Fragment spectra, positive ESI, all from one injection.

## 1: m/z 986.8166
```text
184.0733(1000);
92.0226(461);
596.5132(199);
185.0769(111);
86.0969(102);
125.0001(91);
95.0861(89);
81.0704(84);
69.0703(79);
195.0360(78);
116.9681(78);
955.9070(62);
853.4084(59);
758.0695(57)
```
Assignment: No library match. No confident formula. Low-mass fragments fit 95.0861 C7H11+, 86.0969 C5H12N+, 81.0704 C6H9+, 69.0703 C5H9+. Elutes at 17.7 min.

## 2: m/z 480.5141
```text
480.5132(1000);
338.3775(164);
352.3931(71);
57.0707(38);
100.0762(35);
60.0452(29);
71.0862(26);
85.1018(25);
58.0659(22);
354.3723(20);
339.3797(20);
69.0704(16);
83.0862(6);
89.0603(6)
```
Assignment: Ion formula C32H66NO+; adduct and structure open. Elutes at 17.7 min.

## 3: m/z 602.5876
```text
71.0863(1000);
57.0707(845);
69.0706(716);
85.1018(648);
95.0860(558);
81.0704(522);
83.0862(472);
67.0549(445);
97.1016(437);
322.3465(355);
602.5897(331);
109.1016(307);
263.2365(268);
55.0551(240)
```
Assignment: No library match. No confident formula. Low-mass fragments fit 109.1016 C8H13+, 97.1016 C7H13+, 95.0860 C7H11+, 85.1018 C6H13+, 83.0862 C6H11+, 81.0704 C6H9+, 71.0863 C5H11+, 69.0706 C5H9+, 67.0549 C5H7+. Elutes at 17.7 min.

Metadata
Organism or sample type: Homo sapiens
MS platform: Q-Exactive MS
Study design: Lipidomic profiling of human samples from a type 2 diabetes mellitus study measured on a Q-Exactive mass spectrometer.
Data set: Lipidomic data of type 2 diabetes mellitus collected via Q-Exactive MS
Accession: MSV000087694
